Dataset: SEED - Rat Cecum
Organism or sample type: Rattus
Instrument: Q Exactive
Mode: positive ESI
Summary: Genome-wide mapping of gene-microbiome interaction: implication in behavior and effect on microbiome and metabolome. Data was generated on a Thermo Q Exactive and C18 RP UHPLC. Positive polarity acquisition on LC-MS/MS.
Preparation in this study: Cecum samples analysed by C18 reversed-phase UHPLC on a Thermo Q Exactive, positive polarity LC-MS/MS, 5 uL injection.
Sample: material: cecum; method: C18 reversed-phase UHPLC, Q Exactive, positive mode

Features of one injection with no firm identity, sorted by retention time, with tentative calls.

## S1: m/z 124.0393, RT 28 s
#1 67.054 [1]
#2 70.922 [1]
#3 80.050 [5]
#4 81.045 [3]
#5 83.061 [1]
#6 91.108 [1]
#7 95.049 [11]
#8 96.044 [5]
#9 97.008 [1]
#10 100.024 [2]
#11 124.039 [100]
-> Ion formula C6H6NO2+; adduct and structure open.

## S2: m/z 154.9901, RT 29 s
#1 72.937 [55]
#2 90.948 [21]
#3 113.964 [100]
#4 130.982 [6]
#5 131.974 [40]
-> Likely inorganic or metal-containing ion. Confidence 0.80.

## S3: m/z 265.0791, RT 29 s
#1 116.984 [6]
#2 131.933 [5]
#3 149.032 [100] <C5H6N2NaO2+>
#4 150.035 [5]
#5 150.077 [23]
#6 194.049 [7]
#7 265.079 [93] <C10H14N2NaO5+ precursor>
-> [M+Na]+ of C10H14N2O5; best candidate, uncertain: Thymidine, Cc1cn(C2CC(O)C(CO)O2)c(=O)[nH]c1=O. Likely class: Pyrimidine nucleosides. This scan alone may not settle the call. Confidence 0.57.
Ranked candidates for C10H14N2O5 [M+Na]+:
0.57 Thymidine, Cc1cn(C2CC(O)C(CO)O2)c(=O)[nH]c1=O
0.05 Cc1cn(C2OCC(O)C2CO)c(=O)nc1O
0.38 something else
